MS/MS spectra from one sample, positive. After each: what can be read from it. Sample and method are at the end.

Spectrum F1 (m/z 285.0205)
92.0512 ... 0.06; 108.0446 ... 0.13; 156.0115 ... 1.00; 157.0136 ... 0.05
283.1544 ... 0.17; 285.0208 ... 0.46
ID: Tentative composition C10H10ClN4O2S+. The call may need more than this one scan. Estimated probability 0.79. Elutes at 4.3 min.
Fragment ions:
  108.0446 C6H6NO+
  156.0115 C6H6NO2S+
  285.0208 C10H10ClN4O2S+ precursor
Candidates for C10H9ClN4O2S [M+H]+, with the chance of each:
  Sulfachloropyridazine, Nc1ccc(S(=O)(=O)Nc2ccc(Cl)nn2)cc1 53%
  Sulfaclozine, Nc1ccc(S(=O)(=O)Nc2cncc(Cl)n2)cc1 12%
  sulfachlorpyrazine, Nc1ccc(S(=O)(=O)Nc2cnc(Cl)cn2)cc1 3%
  none of these 32%

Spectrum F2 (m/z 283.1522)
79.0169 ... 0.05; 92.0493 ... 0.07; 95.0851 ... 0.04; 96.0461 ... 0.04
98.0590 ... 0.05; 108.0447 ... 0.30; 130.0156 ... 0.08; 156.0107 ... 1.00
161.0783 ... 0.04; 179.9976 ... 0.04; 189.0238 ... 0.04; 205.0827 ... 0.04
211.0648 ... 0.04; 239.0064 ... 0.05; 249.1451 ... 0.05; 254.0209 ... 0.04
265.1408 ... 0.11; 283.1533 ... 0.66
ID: Losses from the precursor: H2O to 265.1408. Small ions: 108.0447 C6H6NO+, 92.0493 C6H6N+. Elutes at 4.3 min.

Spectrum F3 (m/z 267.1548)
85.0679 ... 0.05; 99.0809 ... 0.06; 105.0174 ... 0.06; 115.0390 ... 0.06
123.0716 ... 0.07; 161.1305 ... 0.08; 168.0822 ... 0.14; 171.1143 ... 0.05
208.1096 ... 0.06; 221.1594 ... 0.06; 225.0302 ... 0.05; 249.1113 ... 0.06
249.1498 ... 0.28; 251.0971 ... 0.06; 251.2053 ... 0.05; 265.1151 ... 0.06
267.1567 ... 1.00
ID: Small ions: 115.0390 C5H7O3+, 105.0174 C3H5O4+, 99.0809 C6H11O+. Elutes at 5.1 min.
